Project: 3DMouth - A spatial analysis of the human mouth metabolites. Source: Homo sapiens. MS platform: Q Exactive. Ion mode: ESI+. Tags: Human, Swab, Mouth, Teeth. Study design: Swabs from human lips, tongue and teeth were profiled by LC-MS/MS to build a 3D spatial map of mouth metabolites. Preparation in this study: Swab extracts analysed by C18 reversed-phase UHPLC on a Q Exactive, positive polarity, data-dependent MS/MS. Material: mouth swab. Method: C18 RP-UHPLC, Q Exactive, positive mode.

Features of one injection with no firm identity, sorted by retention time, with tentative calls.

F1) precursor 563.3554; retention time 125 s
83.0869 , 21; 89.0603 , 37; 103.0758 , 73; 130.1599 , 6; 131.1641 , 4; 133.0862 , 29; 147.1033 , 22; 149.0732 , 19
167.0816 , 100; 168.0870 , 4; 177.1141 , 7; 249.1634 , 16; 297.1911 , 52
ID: By mass alone: 130.1599 C8H20N+, 103.0758 C5H11O2+, 89.0603 C4H9O2+. Often a marker: 89.0603 (polyethylene glycol unit); isomers are possible.

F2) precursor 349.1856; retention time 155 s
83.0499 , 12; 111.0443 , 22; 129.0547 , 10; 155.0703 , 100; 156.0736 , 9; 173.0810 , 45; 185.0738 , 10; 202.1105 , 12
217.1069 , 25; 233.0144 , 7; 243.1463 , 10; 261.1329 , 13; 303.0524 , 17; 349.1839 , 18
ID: Likely formula C16H28O8 ([M+H]+, ion C16H29O8+).

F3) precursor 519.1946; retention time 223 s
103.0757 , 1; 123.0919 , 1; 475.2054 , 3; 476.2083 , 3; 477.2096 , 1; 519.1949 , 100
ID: Precursor loses CO2 to 475.2054. By mass alone: 123.0919 C7H11N2+.

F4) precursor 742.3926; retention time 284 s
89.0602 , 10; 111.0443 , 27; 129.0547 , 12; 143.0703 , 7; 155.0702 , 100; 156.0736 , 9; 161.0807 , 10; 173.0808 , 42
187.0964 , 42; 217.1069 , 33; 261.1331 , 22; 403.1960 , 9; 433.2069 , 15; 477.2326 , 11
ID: By mass alone: 89.0602 C4H9O2+.

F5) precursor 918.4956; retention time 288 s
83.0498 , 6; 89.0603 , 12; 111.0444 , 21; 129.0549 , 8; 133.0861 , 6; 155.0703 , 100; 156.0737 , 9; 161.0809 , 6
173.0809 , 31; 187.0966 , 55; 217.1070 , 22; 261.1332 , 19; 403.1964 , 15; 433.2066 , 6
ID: By mass alone: 89.0603 C4H9O2+, 83.0498 C5H7O+.

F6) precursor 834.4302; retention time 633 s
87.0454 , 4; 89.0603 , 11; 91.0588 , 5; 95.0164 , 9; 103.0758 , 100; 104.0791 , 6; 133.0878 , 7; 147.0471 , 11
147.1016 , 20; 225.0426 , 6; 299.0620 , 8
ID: By mass alone: 103.0758 C5H11O2+, 89.0603 C4H9O2+.
